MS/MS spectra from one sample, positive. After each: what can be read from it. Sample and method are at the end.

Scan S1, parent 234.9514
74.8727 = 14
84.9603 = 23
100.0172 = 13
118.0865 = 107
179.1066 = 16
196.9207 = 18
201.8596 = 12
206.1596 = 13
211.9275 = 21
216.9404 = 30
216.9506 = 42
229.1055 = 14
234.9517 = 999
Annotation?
Reads as inorganic or metal-containing ion. This scan alone may not settle the call. Estimated probability 0.78. Eluted at 208 s.

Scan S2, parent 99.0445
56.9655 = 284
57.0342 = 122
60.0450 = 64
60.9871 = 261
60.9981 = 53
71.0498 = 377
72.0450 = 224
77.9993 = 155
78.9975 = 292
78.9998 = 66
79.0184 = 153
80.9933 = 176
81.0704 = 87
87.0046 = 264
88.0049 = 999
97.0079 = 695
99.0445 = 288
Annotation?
Ion formula C5H7O2+; adduct and structure open. This scan alone may not settle the call. Much of the strong signal is not assigned to this ion. Eluted at 209 s.

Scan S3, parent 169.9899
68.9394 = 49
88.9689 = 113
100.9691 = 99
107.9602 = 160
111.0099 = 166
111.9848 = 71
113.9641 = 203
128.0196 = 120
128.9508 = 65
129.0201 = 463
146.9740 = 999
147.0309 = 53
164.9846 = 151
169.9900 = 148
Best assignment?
Reads as inorganic or metal-containing ion. Estimated probability 0.80. Eluted at 210 s.

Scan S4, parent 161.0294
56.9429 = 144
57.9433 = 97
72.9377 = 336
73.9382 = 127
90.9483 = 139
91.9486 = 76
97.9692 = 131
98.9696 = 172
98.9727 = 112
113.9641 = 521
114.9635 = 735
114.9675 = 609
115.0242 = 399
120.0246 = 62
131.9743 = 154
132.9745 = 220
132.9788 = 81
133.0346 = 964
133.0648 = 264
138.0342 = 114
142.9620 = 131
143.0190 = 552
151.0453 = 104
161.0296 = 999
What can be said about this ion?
Reads as inorganic or metal-containing ion. Estimated probability 0.65. Eluted at 210 s.

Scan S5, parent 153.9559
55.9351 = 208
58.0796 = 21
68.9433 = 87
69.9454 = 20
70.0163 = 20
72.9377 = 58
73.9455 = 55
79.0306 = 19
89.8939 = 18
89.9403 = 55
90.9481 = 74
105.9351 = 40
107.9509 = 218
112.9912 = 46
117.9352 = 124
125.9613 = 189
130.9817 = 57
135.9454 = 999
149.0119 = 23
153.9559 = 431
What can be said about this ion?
Reads as inorganic or metal-containing ion. Estimated probability 0.80. Eluted at 210 s.

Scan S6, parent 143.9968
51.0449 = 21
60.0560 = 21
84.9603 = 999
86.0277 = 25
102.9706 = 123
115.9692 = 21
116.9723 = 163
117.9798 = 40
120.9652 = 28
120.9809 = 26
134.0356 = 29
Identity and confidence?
Reads as inorganic or metal-containing ion. Estimated probability 0.80. Eluted at 210 s.

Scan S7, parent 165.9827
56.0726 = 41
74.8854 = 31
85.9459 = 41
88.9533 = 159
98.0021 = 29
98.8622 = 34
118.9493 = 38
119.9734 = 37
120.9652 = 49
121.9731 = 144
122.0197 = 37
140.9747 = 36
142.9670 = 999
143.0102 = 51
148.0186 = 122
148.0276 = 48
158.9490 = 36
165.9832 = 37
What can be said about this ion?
Reads as inorganic or metal-containing ion. Estimated probability 0.80. Eluted at 210 s.

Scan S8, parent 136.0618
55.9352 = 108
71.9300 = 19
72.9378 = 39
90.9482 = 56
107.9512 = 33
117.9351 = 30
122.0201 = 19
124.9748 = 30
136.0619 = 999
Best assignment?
Reads as inorganic or metal-containing ion. This scan alone may not settle the call. Estimated probability 0.78. Eluted at 210 s.

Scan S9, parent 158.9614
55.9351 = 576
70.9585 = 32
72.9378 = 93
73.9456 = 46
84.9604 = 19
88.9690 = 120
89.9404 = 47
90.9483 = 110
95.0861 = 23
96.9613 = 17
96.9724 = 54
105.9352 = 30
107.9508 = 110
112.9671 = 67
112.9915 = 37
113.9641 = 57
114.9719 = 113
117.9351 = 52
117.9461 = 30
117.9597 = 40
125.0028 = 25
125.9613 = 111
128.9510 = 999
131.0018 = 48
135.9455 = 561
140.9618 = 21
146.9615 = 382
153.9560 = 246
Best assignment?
Reads as inorganic or metal-containing ion. Estimated probability 0.80. Eluted at 211 s.

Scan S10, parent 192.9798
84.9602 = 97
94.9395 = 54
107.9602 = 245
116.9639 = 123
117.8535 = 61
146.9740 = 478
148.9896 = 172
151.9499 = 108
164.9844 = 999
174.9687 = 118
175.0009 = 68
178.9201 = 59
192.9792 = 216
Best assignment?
Reads as inorganic or metal-containing ion. Estimated probability 0.80. Eluted at 211 s.

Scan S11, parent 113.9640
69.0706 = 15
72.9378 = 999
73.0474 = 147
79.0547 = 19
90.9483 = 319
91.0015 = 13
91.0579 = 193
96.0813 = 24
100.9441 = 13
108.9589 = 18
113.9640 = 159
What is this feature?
Likely iron adduct ion: FeC2H4NO+. Estimated probability 0.97. Eluted at 211 s.

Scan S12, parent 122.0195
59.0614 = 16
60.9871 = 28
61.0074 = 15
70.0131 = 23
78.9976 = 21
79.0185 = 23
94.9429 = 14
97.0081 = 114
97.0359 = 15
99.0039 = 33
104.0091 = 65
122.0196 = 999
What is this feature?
Precursor loses H2O to 104.0091. Eluted at 211 s.

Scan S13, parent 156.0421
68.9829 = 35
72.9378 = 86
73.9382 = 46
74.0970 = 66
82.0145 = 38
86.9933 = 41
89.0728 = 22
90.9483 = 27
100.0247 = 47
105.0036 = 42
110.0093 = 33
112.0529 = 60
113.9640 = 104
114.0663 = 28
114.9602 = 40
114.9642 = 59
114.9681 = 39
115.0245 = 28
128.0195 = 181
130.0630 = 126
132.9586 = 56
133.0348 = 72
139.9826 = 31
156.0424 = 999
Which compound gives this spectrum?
Precursor loses CO2 to 112.0529. Eluted at 211 s.

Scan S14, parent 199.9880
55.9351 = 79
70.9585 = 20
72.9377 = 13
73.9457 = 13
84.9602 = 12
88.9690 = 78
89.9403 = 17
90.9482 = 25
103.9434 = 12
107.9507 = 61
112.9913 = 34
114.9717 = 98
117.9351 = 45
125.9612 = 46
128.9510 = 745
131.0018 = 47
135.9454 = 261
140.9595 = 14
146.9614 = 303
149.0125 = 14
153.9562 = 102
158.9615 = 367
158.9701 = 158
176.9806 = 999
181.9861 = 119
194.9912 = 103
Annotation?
Reads as inorganic or metal-containing ion. Estimated probability 0.80. Eluted at 212 s.

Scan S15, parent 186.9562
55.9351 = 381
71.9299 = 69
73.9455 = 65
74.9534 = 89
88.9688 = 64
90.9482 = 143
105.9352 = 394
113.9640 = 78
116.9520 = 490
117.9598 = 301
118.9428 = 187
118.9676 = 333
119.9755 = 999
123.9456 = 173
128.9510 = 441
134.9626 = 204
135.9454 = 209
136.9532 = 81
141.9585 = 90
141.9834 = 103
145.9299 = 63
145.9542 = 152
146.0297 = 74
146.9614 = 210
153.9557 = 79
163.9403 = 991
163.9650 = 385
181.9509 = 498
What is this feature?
Reads as inorganic or metal-containing ion. Estimated probability 0.80. Eluted at 212 s.

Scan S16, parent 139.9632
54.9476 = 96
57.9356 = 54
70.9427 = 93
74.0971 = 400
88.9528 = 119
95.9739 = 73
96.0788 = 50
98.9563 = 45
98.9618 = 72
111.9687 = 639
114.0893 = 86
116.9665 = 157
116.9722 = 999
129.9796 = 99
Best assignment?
Reads as inorganic or metal-containing ion. Estimated probability 0.80. Eluted at 213 s.

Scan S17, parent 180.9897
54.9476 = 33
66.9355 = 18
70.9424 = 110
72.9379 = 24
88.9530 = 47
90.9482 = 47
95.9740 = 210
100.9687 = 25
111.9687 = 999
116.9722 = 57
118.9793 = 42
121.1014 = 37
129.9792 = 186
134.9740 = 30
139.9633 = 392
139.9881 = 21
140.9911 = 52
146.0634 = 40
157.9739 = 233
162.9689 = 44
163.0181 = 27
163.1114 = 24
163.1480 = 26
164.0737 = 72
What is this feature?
Reads as inorganic or metal-containing ion. Estimated probability 0.80. Eluted at 214 s.

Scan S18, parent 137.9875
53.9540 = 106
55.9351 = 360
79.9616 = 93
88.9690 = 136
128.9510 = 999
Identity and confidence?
Reads as inorganic or metal-containing ion. Estimated probability 0.80. Eluted at 214 s.

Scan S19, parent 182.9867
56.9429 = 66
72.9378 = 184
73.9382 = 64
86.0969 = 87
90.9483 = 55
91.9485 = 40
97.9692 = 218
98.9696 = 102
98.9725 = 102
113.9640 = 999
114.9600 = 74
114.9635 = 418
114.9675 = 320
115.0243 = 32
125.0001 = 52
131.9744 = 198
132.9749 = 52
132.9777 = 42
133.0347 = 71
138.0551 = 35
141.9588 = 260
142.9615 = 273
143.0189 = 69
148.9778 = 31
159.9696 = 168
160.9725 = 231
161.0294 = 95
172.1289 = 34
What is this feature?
Reads as inorganic or metal-containing ion. Estimated probability 0.80. Eluted at 214 s.

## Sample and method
MS platform: Q Exactive
Sample: method: C18 reversed phase UPLC, positive mode, Q Exactive; run type: blank
Study: Massive Cotton pos gutcontent faeces
Accession: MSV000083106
